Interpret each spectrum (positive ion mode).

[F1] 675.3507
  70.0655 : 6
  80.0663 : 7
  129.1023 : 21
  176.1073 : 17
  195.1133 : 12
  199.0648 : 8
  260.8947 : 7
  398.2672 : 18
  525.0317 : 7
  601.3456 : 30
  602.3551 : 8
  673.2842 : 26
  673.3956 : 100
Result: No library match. No formula scored well. By mass alone: 129.1023 C6H13N2O+, 70.0655 C4H8N+. Retention time: 4.0 min.

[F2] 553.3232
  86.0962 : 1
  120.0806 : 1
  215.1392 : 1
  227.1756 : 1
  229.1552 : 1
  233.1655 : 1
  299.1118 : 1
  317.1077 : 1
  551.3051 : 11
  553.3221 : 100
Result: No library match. Tentative formulas, best first: C27H45N4O8+ (100% of fragment height). By mass alone: 120.0806 C8H10N+, 86.0962 C5H12N+. Retention time: 3.9 min.

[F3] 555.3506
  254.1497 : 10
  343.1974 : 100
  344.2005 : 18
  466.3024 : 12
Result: Likely formula C26H46N6O7 ([M+H]+, ion C26H47N6O7+). Likely class: Polypeptides. A better scan would help confirm this. Retention time: 3.1 min.
Peak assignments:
- 466.3024 = C23H40N5O5+ loss of C3H7NO2
- 343.1974 = C15H27N4O5+
- 254.1497 = C12H20N3O3+

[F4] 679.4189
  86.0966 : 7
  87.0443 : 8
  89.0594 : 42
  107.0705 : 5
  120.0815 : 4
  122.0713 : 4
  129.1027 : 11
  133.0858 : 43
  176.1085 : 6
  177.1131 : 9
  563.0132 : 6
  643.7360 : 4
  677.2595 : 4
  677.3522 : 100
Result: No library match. No formula scored well. By mass alone: 133.0858 C6H13O3+, 129.1027 C6H13N2O+, 107.0705 C4H11O3+, 89.0594 C4H9O2+, 87.0443 C4H7O2+, 86.0966 C5H12N+. Often a marker: 133.0858 (polyethylene glycol unit), 89.0594 (polyethylene glycol unit); isomers are possible. Retention time: 3.9 min.

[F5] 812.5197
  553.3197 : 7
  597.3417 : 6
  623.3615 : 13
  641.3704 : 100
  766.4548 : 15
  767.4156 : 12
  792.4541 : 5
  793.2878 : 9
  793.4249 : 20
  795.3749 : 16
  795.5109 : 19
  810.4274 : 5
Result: Ion formula probably C36H78NO18+. A better scan would help confirm this. Much of the strong signal is not assigned to this ion. Retention time: 4.5 min.

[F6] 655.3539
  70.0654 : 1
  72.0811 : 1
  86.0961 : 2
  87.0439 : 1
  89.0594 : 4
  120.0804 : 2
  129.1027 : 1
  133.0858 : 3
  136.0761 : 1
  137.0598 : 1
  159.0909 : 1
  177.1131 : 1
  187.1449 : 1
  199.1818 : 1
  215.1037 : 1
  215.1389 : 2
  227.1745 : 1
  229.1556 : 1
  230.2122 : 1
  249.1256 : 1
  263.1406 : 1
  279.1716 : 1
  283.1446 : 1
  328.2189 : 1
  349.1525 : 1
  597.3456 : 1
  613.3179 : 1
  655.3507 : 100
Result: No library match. No formula scored well. By mass alone: 159.0909 C10H11N2+, 136.0761 C8H10NO+, 133.0858 C6H13O3+, 129.1027 C6H13N2O+, 120.0804 C8H10N+, 89.0594 C4H9O2+, 87.0439 C4H7O2+, 86.0961 C5H12N+, 72.0811 C4H10N+, 70.0654 C4H8N+. Often a marker: 159.0909 (tryptophan immonium), 136.0761 (tyrosine immonium), 133.0858 (polyethylene glycol unit); isomers are possible. Retention time: 4.1 min.

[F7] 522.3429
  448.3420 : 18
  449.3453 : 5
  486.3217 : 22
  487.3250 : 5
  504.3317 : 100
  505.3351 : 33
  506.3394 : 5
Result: Ion formula probably C29H48NO7+. Retention time: 4.4 min.
Peak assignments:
- 504.3317 = C29H46NO6+ loss of H2O
- 486.3217 = C29H44NO5+ loss of 2 H2O
- 448.3420 = C27H46NO4+ loss of C2H2O3

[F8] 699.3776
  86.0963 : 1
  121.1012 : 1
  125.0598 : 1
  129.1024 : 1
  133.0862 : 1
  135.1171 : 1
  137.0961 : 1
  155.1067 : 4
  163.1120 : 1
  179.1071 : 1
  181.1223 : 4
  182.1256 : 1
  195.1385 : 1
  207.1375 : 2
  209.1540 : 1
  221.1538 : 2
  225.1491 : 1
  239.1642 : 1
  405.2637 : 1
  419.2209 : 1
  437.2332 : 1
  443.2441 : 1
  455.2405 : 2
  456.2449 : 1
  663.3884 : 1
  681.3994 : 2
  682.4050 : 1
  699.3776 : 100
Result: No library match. No formula scored well. By mass alone: 163.1120 C11H15O+, 155.1067 C9H15O2+, 137.0961 C9H13O+, 135.1171 C10H15+, 133.0862 C6H13O3+, 129.1024 C6H13N2O+, 125.0598 C7H9O2+, 121.1012 C9H13+, 86.0963 C5H12N+. Often a marker: 86.0963 (leucine or isoleucine immonium); isomers are possible. Retention time: 4.4 min.

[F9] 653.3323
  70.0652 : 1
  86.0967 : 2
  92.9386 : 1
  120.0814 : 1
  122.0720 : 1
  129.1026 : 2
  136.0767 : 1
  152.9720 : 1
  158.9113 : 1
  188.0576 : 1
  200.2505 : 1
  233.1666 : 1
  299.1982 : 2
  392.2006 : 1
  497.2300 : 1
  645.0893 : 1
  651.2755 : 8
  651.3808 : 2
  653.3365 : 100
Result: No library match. No formula scored well. By mass alone: 129.1026 C6H13N2O+, 86.0967 C5H12N+, 70.0652 C4H8N+. Often a marker: 86.0967 (leucine or isoleucine immonium); isomers are possible. Retention time: 3.6 min.

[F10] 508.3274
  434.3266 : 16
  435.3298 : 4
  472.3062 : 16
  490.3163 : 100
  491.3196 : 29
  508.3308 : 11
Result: Likely formula C28H45NO7 ([M+H]+, ion C28H46NO7+). Retention time: 4.2 min.
Peak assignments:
- 508.3308 = C28H46NO7+ precursor
- 490.3163 = C28H44NO6+ loss of H2O
- 472.3062 = C28H42NO5+ loss of 2 H2O
- 434.3266 = C26H44NO4+ loss of C2H2O3

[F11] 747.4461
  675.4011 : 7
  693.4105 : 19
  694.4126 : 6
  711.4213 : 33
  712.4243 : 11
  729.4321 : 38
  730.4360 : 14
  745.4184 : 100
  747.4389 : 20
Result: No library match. No formula scored well. Losses from the precursor: H2O to 729.4321, 2 H2O to 711.4213. Retention time: 3.8 min.

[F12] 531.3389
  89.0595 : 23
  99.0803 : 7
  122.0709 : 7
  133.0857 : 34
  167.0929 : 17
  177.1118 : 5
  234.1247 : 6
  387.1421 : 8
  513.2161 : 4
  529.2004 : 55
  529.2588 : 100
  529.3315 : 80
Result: The ion is C24H51O12+. A better scan would help confirm this. Retention time: 4.0 min.

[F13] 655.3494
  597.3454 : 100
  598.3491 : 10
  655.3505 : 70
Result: Ion formula probably C28H56NaO15+. Another ion of the same compound would help confirm this. Retention time: 4.3 min.

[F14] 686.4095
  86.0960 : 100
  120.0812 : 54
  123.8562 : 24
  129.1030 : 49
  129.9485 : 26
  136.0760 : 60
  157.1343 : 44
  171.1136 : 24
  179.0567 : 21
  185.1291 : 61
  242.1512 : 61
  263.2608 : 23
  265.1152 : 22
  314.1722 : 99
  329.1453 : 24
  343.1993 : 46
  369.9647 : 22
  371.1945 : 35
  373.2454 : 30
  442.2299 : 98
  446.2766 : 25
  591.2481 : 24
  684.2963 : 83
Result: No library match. No formula scored well. By mass alone: 136.0760 C8H10NO+, 120.0812 C8H10N+, 86.0960 C5H12N+. Often a marker: 136.0760 (tyrosine immonium), 120.0812 (phenylalanine immonium), 86.0960 (leucine or isoleucine immonium); isomers are possible. Retention time: 3.7 min.

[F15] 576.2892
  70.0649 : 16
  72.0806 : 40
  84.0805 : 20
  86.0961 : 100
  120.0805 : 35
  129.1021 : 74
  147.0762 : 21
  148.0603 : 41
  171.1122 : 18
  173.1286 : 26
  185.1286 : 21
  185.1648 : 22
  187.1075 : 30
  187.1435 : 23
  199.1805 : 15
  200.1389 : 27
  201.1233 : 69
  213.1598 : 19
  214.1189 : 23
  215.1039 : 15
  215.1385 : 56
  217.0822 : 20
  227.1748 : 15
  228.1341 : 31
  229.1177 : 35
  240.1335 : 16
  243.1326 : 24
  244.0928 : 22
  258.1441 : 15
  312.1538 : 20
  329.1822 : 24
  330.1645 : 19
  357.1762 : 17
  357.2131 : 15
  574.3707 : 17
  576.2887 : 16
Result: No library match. No formula scored well. By mass alone: 147.0762 C5H11N2O3+, 129.1021 C6H13N2O+, 120.0805 C8H10N+, 86.0961 C5H12N+, 84.0805 C5H10N+, 72.0806 C4H10N+, 70.0649 C4H8N+. Often a marker: 120.0805 (phenylalanine immonium), 86.0961 (leucine or isoleucine immonium), 84.0805 (lysine or pipecolate immonium); isomers are possible. Retention time: 2.9 min.

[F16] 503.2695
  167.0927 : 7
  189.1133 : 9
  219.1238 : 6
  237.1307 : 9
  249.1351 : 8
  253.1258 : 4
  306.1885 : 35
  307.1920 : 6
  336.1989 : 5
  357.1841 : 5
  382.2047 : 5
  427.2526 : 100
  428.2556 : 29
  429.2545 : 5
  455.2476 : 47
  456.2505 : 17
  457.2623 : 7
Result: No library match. Tentative formulas, best first: C26H39N4O4S+ (94% of fragment height). Retention time: 4.3 min.

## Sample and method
MS platform: LTQ Orbitrap Elite
Run type: blank
Method: HCD 25 fragmentation
Title: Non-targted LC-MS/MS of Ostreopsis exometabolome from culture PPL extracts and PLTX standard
Keywords: Ostreopsis, DOM, exometabolome
Accession: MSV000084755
